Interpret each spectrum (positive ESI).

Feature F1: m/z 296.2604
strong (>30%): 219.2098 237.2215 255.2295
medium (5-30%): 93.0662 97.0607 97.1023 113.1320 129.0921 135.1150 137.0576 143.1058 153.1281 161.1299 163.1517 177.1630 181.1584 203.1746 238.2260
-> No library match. No formula scored well. By mass alone: 153.1281 C10H17O+, 129.0921 C7H13O2+, 113.1320 C8H17+, 97.1023 C7H13+. tR 431 s.

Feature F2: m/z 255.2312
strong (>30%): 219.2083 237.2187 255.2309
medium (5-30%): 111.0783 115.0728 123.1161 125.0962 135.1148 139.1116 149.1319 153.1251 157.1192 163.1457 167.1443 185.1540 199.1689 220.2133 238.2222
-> The ion is C16H31O2+. This scan alone may not settle the call. tR 431 s.

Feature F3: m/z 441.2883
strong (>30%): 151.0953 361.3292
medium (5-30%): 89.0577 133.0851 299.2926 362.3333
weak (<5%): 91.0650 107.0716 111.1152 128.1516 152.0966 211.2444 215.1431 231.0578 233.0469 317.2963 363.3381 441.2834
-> Tentatively 2-[2-(2-pentadecoxyethoxy)ethoxy]ethyl hydrogen sulfate, CCCCCCCCCCCCCCCOCCOCCOCCOS(=O)(=O)O or a related isomer (C21H44O7S, [M+H]+). Class: Organic sulfuric acids and derivatives. (p = 0.63). tR 431 s.
Possible structures for C21H44O7S [M+H]+ (probability): 2-[2-(2-pentadecoxyethoxy)ethoxy]ethyl hydrogen sulfate, CCCCCCCCCCCCCCCOCCOCCOCCOS(=O)(=O)O, p=63% | not listed, p=37%
Fragment ions: 441.2834: C21H45O7S+ (precursor) | 361.3292: C21H45O4+ | 299.2926: C19H39O2+ | 151.0953: C6H15O4+ | 133.0851: C6H13O3+

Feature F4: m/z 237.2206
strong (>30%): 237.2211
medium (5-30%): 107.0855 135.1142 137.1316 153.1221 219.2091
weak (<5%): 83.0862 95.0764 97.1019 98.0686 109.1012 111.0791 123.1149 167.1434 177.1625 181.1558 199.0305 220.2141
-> C16H29O+; most likely C16H28O as [M+H]+. No structure assigned. (p = 0.85). tR 431 s.
Possible structures for C16H28O [M+H]+ (probability): Ambroxide, CC1(C)CCCC2(C)C1CCC1(C)OCCC12, p=22% | not listed, p=78%
Fragment ions: 237.2211: C16H29O+ (precursor) | 219.2091: C16H27+ | 177.1625: C13H21+ | 167.1434: C11H19O+ | 137.1316: C10H17+ | 111.0791: C7H11O+ | 109.1012: C8H13+ | 107.0855: C8H11+ | 97.1019: C7H13+ | 83.0862: C6H11+

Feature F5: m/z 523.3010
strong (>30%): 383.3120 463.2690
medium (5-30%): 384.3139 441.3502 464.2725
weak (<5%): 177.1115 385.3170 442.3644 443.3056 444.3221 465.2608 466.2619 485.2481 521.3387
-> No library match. Candidate ion formulas, none certain: C27H43N2O8+, score 0.08. tR 433 s.

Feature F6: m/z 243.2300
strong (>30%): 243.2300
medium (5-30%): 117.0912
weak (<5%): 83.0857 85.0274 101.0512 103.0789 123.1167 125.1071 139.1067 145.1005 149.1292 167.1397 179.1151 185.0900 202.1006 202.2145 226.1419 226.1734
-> The ion is C15H31O2+. This scan alone may not settle the call. tR 434 s.

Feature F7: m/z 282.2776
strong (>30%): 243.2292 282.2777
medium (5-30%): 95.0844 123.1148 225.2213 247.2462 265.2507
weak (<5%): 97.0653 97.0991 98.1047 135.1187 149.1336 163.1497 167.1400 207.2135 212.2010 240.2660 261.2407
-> Tentative composition C18H36NO+. tR 435 s.

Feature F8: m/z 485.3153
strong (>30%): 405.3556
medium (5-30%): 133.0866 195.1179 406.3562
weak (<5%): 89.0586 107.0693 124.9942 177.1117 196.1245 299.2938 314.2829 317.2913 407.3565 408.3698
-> Tentatively CCCCCCCCCCCCCCCOCCOCCOCCOCCOS(=O)(=O)O or a related isomer (C23H48O8S, [M+H]+). Class: Organic sulfuric acids and derivatives. (p = 0.52). tR 435 s.
Possible structures for C23H48O8S [M+H]+ (probability): CCCCCCCCCCCCCCCOCCOCCOCCOCCOS(=O)(=O)O, p=52% | not listed, p=48%
Fragment ions: 405.3556: C23H49O5+ | 195.1179: C15H15+ | 133.0866: C6H13O3+ | 89.0586: C4H9O2+

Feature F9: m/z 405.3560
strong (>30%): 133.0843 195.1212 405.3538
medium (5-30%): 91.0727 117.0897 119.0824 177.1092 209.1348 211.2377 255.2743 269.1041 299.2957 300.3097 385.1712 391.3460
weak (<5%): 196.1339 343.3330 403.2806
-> C23H49O5+; most likely C23H48O5 as [M+H]+. No structure assigned. (p = 0.90). tR 436 s.
Possible structures for C23H48O5 [M+H]+ (probability): 2-[2-[2-(2-pentadecoxyethoxy)ethoxy]ethoxy]ethanol, CCCCCCCCCCCCCCCOCCOCCOCCOCCO, p=30% | 1-[2-[2-[2-(2-pentoxyethoxy)ethoxy]ethoxy]ethoxy]decane, CCCCCCCCCCOCCOCCOCCOCCOCCCCC, p=6% | 2-[2-[2-(4-tridecoxybutoxy)ethoxy]ethoxy]ethanol, CCCCCCCCCCCCCOCCCCOCCOCCOCCO, p=4% | 1-[2-[2-[2-(2-heptoxyethoxy)ethoxy]ethoxy]ethoxy]octane, CCCCCCCCOCCOCCOCCOCCOCCCCCCC, p=4% | not listed, p=56%
Fragment ions: 405.3538: C23H49O5+ (precursor) | 299.2957: C19H39O2+ | 195.1212: C8H19O5+ | 117.0897: C6H13O2+

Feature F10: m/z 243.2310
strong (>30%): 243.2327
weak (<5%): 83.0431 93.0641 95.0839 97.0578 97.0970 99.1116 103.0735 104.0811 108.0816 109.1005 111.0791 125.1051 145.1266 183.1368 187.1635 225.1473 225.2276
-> C15H31O2+; most likely C15H30O2 as [M+H]+. No structure assigned. tR 437 s.

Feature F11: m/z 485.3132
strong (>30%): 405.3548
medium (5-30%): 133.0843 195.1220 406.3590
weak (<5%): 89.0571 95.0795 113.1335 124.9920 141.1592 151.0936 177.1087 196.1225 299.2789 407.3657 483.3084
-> Tentatively CCCCCCCCCCCCCCCOCCOCCOCCOCCOS(=O)(=O)O or a related isomer (C23H48O8S, [M+H]+). Another ion of the same compound would help confirm this. (p = 0.54). tR 437 s.
Fragment ions: 405.3548: C23H49O5+ | 195.1220: C8H19O5+

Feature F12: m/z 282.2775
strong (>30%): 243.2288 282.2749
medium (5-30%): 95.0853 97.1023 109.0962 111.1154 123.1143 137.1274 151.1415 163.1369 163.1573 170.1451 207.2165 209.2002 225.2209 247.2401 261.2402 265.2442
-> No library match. No formula scored well. Precursor loses H2O + NH3 to 247.2401. By mass alone: 111.1154 C8H15+, 95.0853 C7H11+. tR 437 s.

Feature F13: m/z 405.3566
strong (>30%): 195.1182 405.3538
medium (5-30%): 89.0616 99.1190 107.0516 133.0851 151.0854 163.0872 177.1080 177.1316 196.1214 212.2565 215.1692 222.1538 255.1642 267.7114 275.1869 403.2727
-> Tentative composition C23H49O5+. tR 437 s.

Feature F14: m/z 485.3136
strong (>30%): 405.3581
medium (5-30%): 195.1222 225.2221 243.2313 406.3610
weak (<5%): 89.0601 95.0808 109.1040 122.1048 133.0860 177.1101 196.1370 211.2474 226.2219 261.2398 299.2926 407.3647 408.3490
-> Tentatively CCCCCCCCCCCCCCCOCCOCCOCCOCCOS(=O)(=O)O or a related isomer (C23H48O8S, [M+H]+). (p = 0.51). tR 440 s.
Possible structures for C23H48O8S [M+H]+ (probability): CCCCCCCCCCCCCCCOCCOCCOCCOCCOS(=O)(=O)O, p=51% | not listed, p=49%
Fragment ions: 405.3581: C23H49O5+ | 243.2313: C15H31O2+ | 225.2221: C15H29O+ | 195.1222: C8H19O5+ | 133.0860: C6H13O3+

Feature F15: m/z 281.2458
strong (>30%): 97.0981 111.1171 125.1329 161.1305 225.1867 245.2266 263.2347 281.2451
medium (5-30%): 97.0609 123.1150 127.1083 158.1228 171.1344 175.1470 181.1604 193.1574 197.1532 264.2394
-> The ion is C18H33O2+. tR 441 s.

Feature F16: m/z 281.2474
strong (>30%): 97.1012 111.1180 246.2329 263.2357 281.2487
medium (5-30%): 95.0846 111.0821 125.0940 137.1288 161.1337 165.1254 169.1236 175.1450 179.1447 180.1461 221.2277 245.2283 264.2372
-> The ion is C18H33O2+. This scan alone may not settle the call. tR 443 s.

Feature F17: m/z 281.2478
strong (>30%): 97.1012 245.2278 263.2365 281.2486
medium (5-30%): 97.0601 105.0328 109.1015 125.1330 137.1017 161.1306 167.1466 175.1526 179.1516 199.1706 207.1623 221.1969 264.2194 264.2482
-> The ion is C18H33O2+. tR 444 s.

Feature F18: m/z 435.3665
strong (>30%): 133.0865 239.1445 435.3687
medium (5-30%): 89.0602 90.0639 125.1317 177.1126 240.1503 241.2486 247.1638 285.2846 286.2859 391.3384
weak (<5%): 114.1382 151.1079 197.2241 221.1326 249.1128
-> C24H51O6+; most likely C24H50O6 as [M+H]+. No structure assigned. tR 444 s.

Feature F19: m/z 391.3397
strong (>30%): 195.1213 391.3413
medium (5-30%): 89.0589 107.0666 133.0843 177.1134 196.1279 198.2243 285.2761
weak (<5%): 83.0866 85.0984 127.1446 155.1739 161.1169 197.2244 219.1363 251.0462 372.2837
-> C22H47O5+; most likely C22H46O5 as [M+H]+. No structure assigned. Class: Organooxygen compounds. This scan alone may not settle the call. (p = 0.89). tR 445 s.
Possible structures for C22H46O5 [M+H]+ (probability): 2-[2-[2-(2-tetradecoxyethoxy)ethoxy]ethoxy]ethanol, CCCCCCCCCCCCCCOCCOCCOCCOCCO, p=47% | not listed, p=53%
Fragment ions: 391.3413: C22H47O5+ (precursor) | 285.2761: C18H37O2+ | 197.2244: C14H29+ | 195.1213: C8H19O5+ | 83.0866: C6H11+

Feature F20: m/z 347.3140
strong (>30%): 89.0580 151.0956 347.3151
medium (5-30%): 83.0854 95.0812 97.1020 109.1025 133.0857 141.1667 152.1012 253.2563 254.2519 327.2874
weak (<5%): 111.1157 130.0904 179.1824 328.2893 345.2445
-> C20H43O4+; most likely C20H42O4 as [M+H]+. No structure assigned. This scan alone may not settle the call. (p = 0.86). tR 446 s.
Possible structures for C20H42O4 [M+H]+ (probability): 2-[2-(2-tetradecoxyethoxy)ethoxy]ethanol, CCCCCCCCCCCCCCOCCOCCOCCO, p=31% | 2-[2-(2-tetradecan-5-yloxyethoxy)ethoxy]ethanol, CCCCCCCCCC(CCCC)OCCOCCOCCO, p=5% | 2-[2-(2-tetradecan-7-yloxyethoxy)ethoxy]ethanol, CCCCCCCC(CCCCCC)OCCOCCOCCO, p=4% | 1-[2-[2-(2-hexoxyethoxy)ethoxy]ethoxy]octane, CCCCCCCCOCCOCCOCCOCCCCCC, p=4% | 1-[2-[2-(2-heptoxyethoxy)ethoxy]ethoxy]heptane, CCCCCCCOCCOCCOCCOCCCCCCC, p=3% | not listed, p=53%
Fragment ions: 347.3151: C20H43O4+ (precursor) | 151.0956: C6H15O4+ | 97.1020: C7H13+ | 83.0854: C6H11+

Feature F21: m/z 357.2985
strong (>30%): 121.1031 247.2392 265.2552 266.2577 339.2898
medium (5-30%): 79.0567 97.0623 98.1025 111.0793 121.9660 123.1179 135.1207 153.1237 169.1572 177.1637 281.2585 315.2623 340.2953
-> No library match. No formula scored well. Precursor loses H2O to 339.2898. By mass alone: 123.1179 C9H15+. tR 446 s.

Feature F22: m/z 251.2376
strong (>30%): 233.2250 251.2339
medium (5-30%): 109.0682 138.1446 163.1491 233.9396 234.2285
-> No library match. Candidate ion formulas, none certain: C17H31O+, score 0.92. Under C17H31O+: main product ions: 233.2250 C17H29+, 163.1491 C12H19+. tR 451 s.

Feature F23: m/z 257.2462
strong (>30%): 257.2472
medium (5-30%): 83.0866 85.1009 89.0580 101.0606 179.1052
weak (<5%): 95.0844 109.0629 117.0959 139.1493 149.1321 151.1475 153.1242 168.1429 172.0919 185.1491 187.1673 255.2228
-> C16H33O2+; most likely C16H32O2 as [M+H]+. No structure assigned. tR 453 s.

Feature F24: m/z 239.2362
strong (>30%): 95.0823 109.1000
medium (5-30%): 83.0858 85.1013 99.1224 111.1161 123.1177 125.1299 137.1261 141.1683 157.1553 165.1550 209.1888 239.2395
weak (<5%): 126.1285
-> The ion is C16H31O+. This scan alone may not settle the call. Much of the strong signal is not assigned to this ion. tR 457 s.

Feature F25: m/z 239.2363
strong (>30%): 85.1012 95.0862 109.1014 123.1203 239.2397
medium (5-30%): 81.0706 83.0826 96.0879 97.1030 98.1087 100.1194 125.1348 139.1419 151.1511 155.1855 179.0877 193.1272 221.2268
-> C16H31O+; most likely C16H32O2 as [M+H-H2O]+. No structure assigned. This scan alone may not settle the call. (p = 0.85). tR 459 s.
Possible structures for C16H32O2 [M+H-H2O]+ (probability): Palmitic acid, CCCCCCCCCCCCCCCC(=O)O, p=42% | 2,3-dimethyltetradecanoic acid, CCCCCCCCCCCC(C)C(C)C(=O)O, p=3% | not listed, p=55%
Fragment ions: 221.2268: C16H29+ | 109.1014: C8H13+ | 95.0862: C7H11+ | 85.1012: C6H13+ | 81.0706: C6H9+

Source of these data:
Source: Homo sapiens
Mass spectrometer: maXis
Preparation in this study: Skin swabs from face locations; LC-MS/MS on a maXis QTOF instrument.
Treatment: Colgate facial cleanser
Material: facial skin swab
Time: day 1, 0 hours after first use
Study: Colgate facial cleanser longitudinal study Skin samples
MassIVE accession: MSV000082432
